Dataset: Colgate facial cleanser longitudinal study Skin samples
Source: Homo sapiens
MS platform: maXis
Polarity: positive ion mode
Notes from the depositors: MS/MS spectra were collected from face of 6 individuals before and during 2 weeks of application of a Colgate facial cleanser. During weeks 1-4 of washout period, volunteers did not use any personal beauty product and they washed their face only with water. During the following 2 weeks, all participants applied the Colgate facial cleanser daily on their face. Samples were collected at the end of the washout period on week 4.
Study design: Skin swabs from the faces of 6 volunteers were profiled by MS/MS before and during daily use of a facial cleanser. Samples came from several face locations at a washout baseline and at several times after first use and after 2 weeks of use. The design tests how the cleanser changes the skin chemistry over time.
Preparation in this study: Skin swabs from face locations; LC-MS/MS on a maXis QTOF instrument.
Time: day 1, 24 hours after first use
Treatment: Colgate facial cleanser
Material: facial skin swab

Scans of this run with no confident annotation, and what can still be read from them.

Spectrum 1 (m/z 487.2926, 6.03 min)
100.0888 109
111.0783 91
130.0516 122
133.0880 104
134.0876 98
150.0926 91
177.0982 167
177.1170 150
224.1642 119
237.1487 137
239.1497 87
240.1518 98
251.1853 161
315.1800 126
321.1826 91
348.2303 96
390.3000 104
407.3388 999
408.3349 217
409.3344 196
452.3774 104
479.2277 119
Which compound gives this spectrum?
Ion formula probably C30H44ClO3+. This scan alone may not settle the call. Much of the strong signal is not assigned to this ion.

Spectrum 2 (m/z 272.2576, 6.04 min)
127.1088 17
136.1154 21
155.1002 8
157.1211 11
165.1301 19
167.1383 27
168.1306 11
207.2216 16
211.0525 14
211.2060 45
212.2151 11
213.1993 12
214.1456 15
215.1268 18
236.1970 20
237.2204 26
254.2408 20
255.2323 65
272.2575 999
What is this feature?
Losses from the precursor: NH3 to 255.2323, H2O + NH3 to 237.2204. Peaks explained: 255.2323 C16H31O2+, 211.2060 C14H27O+. Ion formula C16H34NO2+; adduct and structure open.

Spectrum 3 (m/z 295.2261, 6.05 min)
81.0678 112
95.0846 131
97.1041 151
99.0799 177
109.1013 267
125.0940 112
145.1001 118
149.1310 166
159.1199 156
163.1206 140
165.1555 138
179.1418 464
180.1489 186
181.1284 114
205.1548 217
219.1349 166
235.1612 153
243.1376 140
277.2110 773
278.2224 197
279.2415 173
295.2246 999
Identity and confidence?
Ion formula C18H31O3+; adduct and structure open.

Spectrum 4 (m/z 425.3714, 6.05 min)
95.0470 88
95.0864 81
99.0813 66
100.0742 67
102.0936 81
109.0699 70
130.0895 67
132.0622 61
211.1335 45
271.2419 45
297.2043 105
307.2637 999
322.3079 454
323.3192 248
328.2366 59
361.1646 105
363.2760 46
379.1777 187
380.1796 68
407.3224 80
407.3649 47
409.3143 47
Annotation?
Ion C25H49N2O3+, likely [M+H]+ of C25H48N2O3; structure open. This scan alone may not settle the call. (p = 0.90).
Candidates, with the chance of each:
- CCCCCCCCC=CCCCCCCCC(=O)NCCC[N+](C)(C)CC(=O)[O-] as [M+H]+ 34%
- CCCCCCCCC=CCCCCCCCC(=O)NCCC[N+](C)(C)CC(=O)O as [M]+ 17%
- CCCCCCC=CCCCCCCCCCC(=O)NCCC[N+](C)(C)CC(=O)[O-] as [M+H]+ 5%
- none of these 44%

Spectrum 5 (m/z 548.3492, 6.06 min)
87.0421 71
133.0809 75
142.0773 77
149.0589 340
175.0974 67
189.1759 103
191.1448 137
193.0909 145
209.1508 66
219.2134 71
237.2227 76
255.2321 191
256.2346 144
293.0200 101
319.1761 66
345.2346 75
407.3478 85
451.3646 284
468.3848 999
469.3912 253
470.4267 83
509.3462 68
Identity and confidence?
Ion formula probably C24H54NO10S+. This scan alone may not settle the call. Much of the strong signal is not assigned to this ion.

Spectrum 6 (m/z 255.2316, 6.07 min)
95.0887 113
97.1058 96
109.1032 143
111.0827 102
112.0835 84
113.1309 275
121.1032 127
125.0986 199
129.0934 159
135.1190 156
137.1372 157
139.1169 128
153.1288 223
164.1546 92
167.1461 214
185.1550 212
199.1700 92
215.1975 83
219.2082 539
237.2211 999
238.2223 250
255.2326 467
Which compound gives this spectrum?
Losses from the precursor: H2O to 237.2211. Peaks explained: 237.2211 C16H29O+, 199.1700 C12H23O2+, 185.1550 C11H21O2+. Ion formula C16H31O2+; adduct and structure open. Possibly formed in the source.

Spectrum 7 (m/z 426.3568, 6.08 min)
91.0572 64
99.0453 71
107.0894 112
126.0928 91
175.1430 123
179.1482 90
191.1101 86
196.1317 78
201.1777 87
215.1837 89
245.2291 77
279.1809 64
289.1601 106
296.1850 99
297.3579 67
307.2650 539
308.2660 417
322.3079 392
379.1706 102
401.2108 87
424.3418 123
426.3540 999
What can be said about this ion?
Main product ions: 322.3079 C21H40NO+, 307.2650 C20H35O2+, 196.1317 C11H18NO2+. Ion formula probably C25H48NO4+.

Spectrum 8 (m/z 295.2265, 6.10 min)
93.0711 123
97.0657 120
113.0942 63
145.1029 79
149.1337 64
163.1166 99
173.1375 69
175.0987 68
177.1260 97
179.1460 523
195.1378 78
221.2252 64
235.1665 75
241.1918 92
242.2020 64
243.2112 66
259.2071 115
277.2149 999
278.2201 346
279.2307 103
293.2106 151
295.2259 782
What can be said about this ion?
Losses from the precursor: H2O to 277.2149, 2 H2O to 259.2071. Main product ions: 277.2149 C18H29O2+, 97.0657 C6H9O+, 93.0711 C7H9+. Ion C18H31O3+, likely [M+H]+ of C18H30O3; structure open. (p = 0.85)

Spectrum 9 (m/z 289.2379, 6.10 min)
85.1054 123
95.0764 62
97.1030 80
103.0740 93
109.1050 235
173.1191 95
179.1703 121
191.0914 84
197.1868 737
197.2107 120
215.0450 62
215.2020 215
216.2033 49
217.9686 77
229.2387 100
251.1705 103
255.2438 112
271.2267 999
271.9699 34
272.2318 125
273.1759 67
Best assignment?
Losses from the precursor: H2O to 271.2267. Fragments: 271.2267 C16H31O3+, 215.2020 C13H27O2+. Tentatively the lipid MG 13:0 (C16H32O4, [M+H]+). Much of the strong signal is not assigned to this ion.

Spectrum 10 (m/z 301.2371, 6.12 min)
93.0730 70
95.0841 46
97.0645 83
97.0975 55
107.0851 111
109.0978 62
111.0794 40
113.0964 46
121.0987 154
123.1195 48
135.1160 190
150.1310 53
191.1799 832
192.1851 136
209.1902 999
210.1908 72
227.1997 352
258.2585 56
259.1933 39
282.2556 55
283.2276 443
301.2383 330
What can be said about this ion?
Losses from the precursor: H2O to 283.2276. Fragment formulas: 283.2276 C17H31O3+, 227.1997 C14H27O2+, 209.1902 C14H25O+, 191.1799 C14H23+, 135.1160 C10H15+, 107.0851 C8H11+. Tentatively the lipid MG 14:1 (C17H32O4, [M+H]+). (p = 0.50)

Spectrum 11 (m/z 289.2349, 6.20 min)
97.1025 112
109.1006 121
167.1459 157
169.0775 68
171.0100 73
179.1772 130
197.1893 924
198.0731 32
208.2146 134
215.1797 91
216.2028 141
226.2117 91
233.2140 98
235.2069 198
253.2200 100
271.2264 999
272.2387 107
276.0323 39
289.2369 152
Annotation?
Losses from the precursor: H2O to 271.2264. Ion C16H33O4+, likely [M+H]+ of C16H32O4; structure open. Class: Glycerolipids. This scan alone may not settle the call. (p = 0.92)

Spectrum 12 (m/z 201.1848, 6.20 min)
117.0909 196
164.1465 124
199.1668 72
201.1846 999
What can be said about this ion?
Ion C12H25O2+, likely [M+H]+ of C12H24O2; structure open. Class: Fatty Acyls. (p = 0.86).
Candidates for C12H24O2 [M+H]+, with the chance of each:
- Hexyl hexanoate, CCCCCCOC(=O)CCCCC 42%
- Hexyl isohexanoate, CCCCCCOC(=O)CCC(C)C 5%
- none of these 53%

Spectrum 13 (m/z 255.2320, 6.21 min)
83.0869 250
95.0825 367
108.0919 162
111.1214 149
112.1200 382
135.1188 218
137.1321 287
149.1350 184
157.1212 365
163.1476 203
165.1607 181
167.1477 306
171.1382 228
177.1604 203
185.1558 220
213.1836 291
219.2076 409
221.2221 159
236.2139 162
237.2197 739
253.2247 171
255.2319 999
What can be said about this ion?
Assigned ions: 237.2197 C16H29O+, 213.1836 C13H25O2+, 171.1382 C10H19O2+, 157.1212 C9H17O2+, 137.1321 C10H17+. Ion formula C16H31O2+; adduct and structure open.

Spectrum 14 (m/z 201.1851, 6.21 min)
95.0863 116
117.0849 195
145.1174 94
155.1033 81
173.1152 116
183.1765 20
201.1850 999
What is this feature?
Ion C12H25O2+, likely [M+H]+ of C12H24O2; structure open.

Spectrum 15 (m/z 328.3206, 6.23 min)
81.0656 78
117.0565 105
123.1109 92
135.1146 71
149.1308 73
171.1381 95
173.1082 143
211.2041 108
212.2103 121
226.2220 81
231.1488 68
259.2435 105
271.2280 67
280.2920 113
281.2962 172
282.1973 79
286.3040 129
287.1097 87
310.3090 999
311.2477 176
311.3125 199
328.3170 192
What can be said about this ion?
Losses from the precursor: H2O to 310.3090. Ion C20H42NO2+, likely [M+H]+ of C20H41NO2; structure open.

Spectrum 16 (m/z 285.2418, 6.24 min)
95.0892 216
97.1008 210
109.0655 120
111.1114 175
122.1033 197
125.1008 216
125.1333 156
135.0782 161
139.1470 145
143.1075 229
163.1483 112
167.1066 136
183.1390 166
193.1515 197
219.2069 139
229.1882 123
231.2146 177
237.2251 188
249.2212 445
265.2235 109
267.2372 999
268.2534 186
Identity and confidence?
Losses from the precursor: 2 H2O to 249.2212. Main product ions: 249.2212 C17H29O+, 183.1390 C11H19O2+, 143.1075 C8H15O2+, 139.1470 C10H19+, 125.1333 C9H17+, 97.1008 C7H13+. Ion C17H33O3+, likely [M+H]+ of C17H32O3; structure open. Much of the strong signal is not assigned to this ion.

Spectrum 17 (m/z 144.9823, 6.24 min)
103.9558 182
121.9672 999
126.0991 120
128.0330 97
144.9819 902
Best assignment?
Ion formula probably C5H2N2NaS+. This scan alone may not settle the call. Much of the strong signal is not assigned to this ion.

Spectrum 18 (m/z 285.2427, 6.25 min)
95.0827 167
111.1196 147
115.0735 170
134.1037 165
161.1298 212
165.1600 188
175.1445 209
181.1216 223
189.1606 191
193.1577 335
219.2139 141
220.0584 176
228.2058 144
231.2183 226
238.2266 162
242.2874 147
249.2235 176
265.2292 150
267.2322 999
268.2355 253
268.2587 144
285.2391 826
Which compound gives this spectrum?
Losses from the precursor: H2O to 267.2322, 2 H2O to 249.2235. Candidate ion formulas, none certain: C17H33O3+ 0.17.

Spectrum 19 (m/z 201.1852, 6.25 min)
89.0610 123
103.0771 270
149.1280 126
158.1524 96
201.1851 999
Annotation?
Ion formula C12H25O2+; adduct and structure open. This scan alone may not settle the call.

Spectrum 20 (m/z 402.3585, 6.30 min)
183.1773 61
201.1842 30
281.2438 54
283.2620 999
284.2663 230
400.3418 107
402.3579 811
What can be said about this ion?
Tentatively 2-hexadecanoyloxyethyl-bis(2-hydroxyethyl)-methylazanium, CCCCCCCCCCCCCCCC(=O)OCC[N+](C)(CCO)CCO or a related isomer (C23H48NO4, [M]+). (p = 0.69).
Candidates, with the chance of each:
- 2-hexadecanoyloxyethyl-bis(2-hydroxyethyl)-methylazanium, CCCCCCCCCCCCCCCC(=O)OCC[N+](C)(CCO)CCO as [M]+ 69%
- 2-[2-[2-(methylamino)ethoxy]ethoxy]ethyl hexadecanoate, CCCCCCCCCCCCCCCC(=O)OCCOCCOCCNC as [M+H]+ 5%
- none of these 26%

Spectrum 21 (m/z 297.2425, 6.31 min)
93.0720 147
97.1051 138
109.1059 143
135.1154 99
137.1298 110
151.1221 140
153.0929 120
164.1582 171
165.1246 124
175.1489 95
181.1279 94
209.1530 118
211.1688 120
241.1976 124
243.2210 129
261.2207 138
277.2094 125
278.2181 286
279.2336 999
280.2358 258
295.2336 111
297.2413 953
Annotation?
Losses from the precursor: H2O to 279.2336, 2 H2O to 261.2207. Fragments: 279.2336 C18H31O2+, 261.2207 C18H29O+, 211.1688 C13H23O2+, 209.1530 C13H21O2+. Ion formula C18H33O3+; adduct and structure open.

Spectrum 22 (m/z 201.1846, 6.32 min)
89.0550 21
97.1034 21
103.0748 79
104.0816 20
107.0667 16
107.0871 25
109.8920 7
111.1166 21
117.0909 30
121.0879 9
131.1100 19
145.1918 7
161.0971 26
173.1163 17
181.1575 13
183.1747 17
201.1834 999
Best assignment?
Losses from the precursor: H2O to 183.1747. Main product ions: 183.1747 C12H23O+, 117.0909 C6H13O2+, 111.1166 C8H15+, 103.0748 C5H11O2+. Ion C12H25O2+, likely [M+H]+ of C12H24O2; structure open.
